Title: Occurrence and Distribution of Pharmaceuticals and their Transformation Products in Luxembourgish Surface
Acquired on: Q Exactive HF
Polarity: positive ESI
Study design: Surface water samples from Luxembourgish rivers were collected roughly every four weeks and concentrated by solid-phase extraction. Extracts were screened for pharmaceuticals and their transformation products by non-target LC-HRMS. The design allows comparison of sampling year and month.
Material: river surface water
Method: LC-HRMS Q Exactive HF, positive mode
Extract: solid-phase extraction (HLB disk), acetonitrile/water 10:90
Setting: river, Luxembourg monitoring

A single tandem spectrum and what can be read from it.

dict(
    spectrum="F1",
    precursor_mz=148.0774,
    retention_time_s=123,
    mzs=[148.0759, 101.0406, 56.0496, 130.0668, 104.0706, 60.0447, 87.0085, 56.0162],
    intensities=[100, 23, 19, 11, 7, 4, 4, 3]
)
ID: Ion C9H10NO+, likely [M+H]+ of C9H9NO; structure open.
